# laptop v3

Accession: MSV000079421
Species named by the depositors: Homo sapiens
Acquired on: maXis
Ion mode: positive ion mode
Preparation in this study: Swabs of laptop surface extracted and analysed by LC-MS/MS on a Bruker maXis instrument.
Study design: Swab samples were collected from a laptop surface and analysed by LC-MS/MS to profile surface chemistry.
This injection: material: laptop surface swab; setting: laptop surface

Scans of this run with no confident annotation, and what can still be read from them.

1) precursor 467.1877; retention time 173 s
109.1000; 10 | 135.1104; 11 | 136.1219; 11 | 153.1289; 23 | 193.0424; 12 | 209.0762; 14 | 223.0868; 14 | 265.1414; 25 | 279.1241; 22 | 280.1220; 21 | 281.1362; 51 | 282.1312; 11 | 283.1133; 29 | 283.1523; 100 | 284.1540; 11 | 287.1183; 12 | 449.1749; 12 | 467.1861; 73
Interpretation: Tentatively dihydrophaseic acid 4-O-glucoside, CC(C=CC1(O)C2(C)COC1(C)CC(OC1OC(CO)C(O)C(O)C1O)C2)=CC(=O)O or a related isomer (C21H32O10, [M+Na]+). Another ion of the same compound would help confirm this.
Peaks: 467.1861 C21H32NaO10+ (precursor); 283.1133 C12H20NaO6+; 281.1362 C13H22NaO5+; 279.1241 C15H19O5+; 265.1414 C13H22NaO4+

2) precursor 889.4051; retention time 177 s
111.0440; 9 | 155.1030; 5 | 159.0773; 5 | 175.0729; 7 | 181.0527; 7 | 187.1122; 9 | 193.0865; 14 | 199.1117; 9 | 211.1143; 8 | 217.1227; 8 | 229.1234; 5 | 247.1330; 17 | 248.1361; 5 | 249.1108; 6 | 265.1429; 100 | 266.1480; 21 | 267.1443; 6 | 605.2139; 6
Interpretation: Tentatively dihydrophaseic acid 4-O-glucoside, CC(C=CC1(O)C2(C)COC1(C)CC(OC1OC(CO)C(O)C(O)C1O)C2)=CC(=O)O or a related isomer (C21H32O10, [2M+H]+). Another ion of the same compound would help confirm this.
Peaks: 267.1443 C11H23O7+; 265.1429 C15H21O4+; 249.1108 C14H17O4+; 247.1330 C15H19O3+; 229.1234 C15H17O2+; 217.1227 C14H17O2+; 199.1117 C14H15O+; 193.0865 C11H13O3+; 187.1122 C13H15O+; 111.0440 C6H7O2+

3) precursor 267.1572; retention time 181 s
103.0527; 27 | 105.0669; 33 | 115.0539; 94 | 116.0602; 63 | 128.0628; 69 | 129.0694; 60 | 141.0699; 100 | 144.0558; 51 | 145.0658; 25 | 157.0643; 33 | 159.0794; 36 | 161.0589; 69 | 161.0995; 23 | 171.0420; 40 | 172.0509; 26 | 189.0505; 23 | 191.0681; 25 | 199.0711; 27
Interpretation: Best ion formula, uncertain: C15H23O4+. A better scan would help confirm this. Some main peaks are unassigned, so the spectrum may be mixed.

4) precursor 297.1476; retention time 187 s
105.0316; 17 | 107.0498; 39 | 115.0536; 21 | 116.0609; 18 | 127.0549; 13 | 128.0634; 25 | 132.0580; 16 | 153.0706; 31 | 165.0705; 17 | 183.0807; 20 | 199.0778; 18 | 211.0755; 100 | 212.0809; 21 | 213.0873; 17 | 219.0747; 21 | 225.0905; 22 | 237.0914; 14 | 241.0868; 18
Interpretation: Best ion formula, uncertain: C19H21O3+.
Peaks: 241.0868 C15H13O3+ (loss of C4H8); 237.0914 C16H13O2+ (loss of C3H8O); 225.0905 C15H13O2+ (loss of C4H8O); 211.0755 C14H11O2+ (loss of C5H10O); 183.0807 C13H11O+; 165.0705 C13H9+; 153.0706 C12H9+; 127.0549 C10H7+; 115.0536 C9H7+; 107.0498 C7H7O+

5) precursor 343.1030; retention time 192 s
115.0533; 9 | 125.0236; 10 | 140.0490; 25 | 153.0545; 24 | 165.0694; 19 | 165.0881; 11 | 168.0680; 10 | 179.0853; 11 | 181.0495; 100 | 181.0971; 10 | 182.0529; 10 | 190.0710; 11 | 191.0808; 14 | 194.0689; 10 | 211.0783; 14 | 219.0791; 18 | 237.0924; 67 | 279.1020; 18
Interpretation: Composition C15H19O9+; not identified further. A better scan would help confirm this. Some main peaks are unassigned, so the spectrum may be mixed.

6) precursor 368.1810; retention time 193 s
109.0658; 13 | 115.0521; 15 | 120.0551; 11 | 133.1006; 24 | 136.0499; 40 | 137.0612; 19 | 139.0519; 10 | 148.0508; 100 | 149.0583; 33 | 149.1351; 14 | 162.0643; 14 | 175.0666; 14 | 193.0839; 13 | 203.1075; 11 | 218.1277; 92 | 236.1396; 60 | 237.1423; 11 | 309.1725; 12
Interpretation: Best ion formula, uncertain: C17H26N3O6+.
Peaks: 236.1396 C12H18N3O2+; 218.1277 C12H16N3O+; 203.1075 C13H15O2+; 193.0839 C9H11N3O2+•; 149.0583 C7H7N3O+•; 148.0508 C7H6N3O+; 136.0499 C6H6N3O+; 133.1006 C10H13+; 120.0551 C6H6N3+; 109.0658 C7H9O+

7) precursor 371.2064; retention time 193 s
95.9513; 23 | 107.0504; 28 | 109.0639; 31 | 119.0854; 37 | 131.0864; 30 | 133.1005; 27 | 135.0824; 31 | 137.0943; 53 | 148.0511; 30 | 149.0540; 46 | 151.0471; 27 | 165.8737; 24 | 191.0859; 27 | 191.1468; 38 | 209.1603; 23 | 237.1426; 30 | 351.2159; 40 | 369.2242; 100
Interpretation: Best ion formula, uncertain: C19H31O7+. Some main peaks are unassigned, so the spectrum may be mixed.

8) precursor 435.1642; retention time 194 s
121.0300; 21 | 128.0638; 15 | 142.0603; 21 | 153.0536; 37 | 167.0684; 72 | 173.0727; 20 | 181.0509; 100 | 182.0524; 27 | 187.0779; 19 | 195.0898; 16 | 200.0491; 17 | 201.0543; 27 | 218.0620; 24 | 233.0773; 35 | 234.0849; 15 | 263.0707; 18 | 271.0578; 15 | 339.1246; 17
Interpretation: Best ion formula, uncertain: C22H27O9+. A better scan would help confirm this. Some main peaks are unassigned, so the spectrum may be mixed.

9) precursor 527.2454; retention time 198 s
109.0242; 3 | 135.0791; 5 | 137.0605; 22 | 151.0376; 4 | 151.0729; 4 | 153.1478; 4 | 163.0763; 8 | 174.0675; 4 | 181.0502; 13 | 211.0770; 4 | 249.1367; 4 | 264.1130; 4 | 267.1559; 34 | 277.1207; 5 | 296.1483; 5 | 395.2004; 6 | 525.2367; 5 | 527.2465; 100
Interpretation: Small ions: 137.0605 C8H9O2+.

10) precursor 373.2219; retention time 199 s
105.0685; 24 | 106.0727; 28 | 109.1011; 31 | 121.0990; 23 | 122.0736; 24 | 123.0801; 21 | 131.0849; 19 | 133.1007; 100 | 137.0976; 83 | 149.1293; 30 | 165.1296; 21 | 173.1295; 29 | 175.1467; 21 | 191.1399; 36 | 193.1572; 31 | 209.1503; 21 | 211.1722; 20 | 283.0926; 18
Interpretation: Losses from the precursor: C6H12O6 to 193.1572. Small ions: 133.1007 C10H13+, 131.0849 C10H11+, 109.1011 C8H13+.

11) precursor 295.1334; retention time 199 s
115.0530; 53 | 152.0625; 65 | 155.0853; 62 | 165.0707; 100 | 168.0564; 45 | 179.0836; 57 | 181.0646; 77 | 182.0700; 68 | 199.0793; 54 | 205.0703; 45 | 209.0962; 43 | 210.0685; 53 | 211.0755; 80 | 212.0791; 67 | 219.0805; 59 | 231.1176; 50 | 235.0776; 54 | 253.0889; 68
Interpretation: Best ion formula, uncertain: C19H19O3+.

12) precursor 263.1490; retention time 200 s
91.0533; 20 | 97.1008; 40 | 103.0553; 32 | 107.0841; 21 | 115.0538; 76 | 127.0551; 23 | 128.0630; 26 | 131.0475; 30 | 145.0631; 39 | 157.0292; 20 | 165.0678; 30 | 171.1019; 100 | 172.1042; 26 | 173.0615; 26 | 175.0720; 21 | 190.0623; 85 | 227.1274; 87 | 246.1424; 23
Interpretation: Losses from the precursor: 2 H2O to 227.1274. Small ions: 171.1019 C9H15O3+, 97.1008 C7H13+.

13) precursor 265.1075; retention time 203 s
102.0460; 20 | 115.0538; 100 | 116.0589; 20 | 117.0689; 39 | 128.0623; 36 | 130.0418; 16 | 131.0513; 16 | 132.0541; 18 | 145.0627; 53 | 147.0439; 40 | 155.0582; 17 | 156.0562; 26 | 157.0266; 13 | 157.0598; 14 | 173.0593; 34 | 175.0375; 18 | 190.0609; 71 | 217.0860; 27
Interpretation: Ion C14H17O5+, likely [M+H]+ of C14H16O5; structure open.
Chance of each structure for C14H16O5 [M+H]+: COC(=O)C=CC=Cc1cc(OC)c(O)c(OC)c1: 0.10; none of these: 0.90
Peaks: 217.0860 C13H13O3+ (loss of CH4O2); 173.0593 C11H9O2+ (loss of C3H8O3); 156.0562 C11H8O+•; 147.0439 C9H7O2+; 130.0418 C9H6O+•; 128.0623 C10H8+•; 117.0689 C9H9+; 115.0538 C9H7+; 102.0460 C8H6+•

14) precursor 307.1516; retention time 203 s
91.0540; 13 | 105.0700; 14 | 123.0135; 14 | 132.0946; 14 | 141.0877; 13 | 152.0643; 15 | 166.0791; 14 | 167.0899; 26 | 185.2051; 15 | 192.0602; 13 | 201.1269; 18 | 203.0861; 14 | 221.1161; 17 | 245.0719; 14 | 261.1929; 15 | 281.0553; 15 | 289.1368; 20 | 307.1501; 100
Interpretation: Best ion formula, uncertain: C15H24NaO5+. Some main peaks are unassigned, so the spectrum may be mixed.

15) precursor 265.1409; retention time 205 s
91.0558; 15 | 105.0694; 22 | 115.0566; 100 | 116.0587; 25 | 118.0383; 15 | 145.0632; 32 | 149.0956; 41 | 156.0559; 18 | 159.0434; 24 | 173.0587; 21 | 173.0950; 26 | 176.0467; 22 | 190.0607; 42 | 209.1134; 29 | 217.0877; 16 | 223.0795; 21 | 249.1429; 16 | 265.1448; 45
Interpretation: Not annotated.

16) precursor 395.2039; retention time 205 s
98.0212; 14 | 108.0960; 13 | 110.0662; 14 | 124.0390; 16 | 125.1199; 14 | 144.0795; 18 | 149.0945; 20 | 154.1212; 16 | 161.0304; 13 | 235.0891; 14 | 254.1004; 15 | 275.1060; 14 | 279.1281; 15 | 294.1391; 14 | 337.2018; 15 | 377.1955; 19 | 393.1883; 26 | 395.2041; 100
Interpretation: Composition C19H32NaO7+; not identified further. Another ion of the same compound would help confirm this. Some main peaks are unassigned, so the spectrum may be mixed.

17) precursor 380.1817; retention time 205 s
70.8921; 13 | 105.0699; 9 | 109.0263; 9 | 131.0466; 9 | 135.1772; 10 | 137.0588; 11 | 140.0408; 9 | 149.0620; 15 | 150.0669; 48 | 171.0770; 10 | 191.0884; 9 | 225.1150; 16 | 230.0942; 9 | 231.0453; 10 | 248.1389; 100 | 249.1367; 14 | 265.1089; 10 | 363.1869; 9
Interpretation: Ion C18H26N3O6+, likely [M+H]+ of C18H25N3O6; structure open.
Chance of each structure for C18H25N3O6 [M+H]+: CCCCCC(=O)Cc1cnc2ccn(C3OC(CO)C(O)C3O)c(=O)n12: 0.37; none of these: 0.63
Peaks: 265.1089 C17H15NO2+•; 249.1367 C14H19NO3+•; 248.1389 C13H18N3O2+; 225.1150 C15H15NO+•; 171.0770 C7H11N2O3+; 150.0669 C7H8N3O+; 137.0588 C8H9O2+; 105.0699 C8H9+

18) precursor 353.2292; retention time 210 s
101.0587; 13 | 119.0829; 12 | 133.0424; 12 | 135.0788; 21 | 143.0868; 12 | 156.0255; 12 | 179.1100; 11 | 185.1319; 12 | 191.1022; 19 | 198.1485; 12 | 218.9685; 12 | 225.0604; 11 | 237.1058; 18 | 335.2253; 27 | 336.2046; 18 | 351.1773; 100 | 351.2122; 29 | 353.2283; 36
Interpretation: Unknown.

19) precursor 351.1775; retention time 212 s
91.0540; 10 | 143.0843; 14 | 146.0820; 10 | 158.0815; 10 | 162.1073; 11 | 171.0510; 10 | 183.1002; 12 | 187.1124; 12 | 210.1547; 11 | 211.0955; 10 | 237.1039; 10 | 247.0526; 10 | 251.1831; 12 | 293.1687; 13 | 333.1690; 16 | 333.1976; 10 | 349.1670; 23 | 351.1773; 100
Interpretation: Best ion formula, uncertain: C17H28NaO6+. A better scan would help confirm this.

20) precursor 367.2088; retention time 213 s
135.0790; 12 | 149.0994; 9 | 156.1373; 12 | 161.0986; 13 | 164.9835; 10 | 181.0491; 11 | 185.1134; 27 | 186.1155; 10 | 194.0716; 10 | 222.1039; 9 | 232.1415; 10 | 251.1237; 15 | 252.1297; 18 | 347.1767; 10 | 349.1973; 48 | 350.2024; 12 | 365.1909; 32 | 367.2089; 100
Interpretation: Best ion formula, uncertain: C18H32NaO6+.

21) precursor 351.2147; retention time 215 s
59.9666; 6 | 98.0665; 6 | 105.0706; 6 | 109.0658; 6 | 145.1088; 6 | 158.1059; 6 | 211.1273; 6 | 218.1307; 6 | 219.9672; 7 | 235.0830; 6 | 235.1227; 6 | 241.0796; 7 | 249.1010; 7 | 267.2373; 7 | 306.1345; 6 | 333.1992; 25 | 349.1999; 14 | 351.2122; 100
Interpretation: Best ion formula, uncertain: C18H32NaO5+. The call may need more than this one scan.

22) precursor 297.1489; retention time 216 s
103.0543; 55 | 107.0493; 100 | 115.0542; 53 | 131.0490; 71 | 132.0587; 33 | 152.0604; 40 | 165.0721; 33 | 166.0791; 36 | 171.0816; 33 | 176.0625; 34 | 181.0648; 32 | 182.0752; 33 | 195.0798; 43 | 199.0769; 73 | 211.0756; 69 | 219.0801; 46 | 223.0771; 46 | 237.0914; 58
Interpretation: Best ion formula, uncertain: C19H21O3+.
Chance of each structure for C19H20O3 [M+H]+: C=CCc1ccc2c(c1)C1(C=CC(=O)C=C1)CC(OCC)O2: 0.09; CC(C)C=Cc1c(O)cc(C=Cc2ccc(O)cc2)cc1O: 0.04; none of these: 0.87
Peaks: 237.0914 C16H13O2+ (loss of C3H8O); 219.0801 C16H11O+ (loss of C3H10O2); 211.0756 C14H11O2+ (loss of C5H10O); 195.0798 C14H11O+; 181.0648 C13H9O+; 176.0625 C14H8+•; 131.0490 C9H7O+; 115.0542 C9H7+; 107.0493 C7H7O+; 103.0543 C8H7+

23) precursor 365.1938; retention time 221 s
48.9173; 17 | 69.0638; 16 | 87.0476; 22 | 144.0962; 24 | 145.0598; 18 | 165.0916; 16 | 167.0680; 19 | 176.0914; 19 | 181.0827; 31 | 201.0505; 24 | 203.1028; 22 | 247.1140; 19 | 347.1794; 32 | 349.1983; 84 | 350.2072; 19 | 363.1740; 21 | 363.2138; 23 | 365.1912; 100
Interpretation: Best ion formula, uncertain: C18H30NaO6+. Some main peaks are unassigned, so the spectrum may be mixed.

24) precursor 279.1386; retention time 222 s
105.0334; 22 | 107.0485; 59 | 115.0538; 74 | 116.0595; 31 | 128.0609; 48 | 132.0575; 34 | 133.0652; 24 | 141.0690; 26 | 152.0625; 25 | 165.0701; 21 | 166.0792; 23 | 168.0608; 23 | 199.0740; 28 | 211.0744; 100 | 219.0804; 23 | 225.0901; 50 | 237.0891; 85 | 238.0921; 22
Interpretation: Ion C19H19O2+, likely [M+H]+ of C19H18O2; structure open.
Chance of each structure for C19H18O2 [M+H]+: Oc1ccc2cc1Oc1ccc(cc1)CCC=CC=CC2: 0.10; none of these: 0.90
Peaks: 225.0901 C15H13O2+ (loss of C4H6); 219.0804 C16H11O+ (loss of C3H8O); 211.0744 C14H11O2+ (loss of C5H8); 199.0740 C13H11O2+ (loss of C6H8); 165.0701 C13H9+; 152.0625 C12H8+•; 141.0690 C11H9+; 133.0652 C9H9O+; 132.0575 C9H8O+•; 128.0609 C10H8+•; 115.0538 C9H7+; 107.0485 C7H7O+; 105.0334 C7H5O+

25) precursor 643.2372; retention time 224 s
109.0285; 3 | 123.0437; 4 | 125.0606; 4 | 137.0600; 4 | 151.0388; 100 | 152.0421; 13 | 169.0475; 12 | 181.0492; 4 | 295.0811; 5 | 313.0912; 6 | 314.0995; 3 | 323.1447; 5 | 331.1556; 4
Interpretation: Best ion formula, uncertain: C33H39O13+.
Peaks: 323.1447 C24H19O+; 313.0912 C14H17O8+; 295.0811 C14H15O7+; 181.0492 C9H9O4+; 151.0388 C8H7O3+; 137.0600 C8H9O2+; 125.0606 C7H9O2+
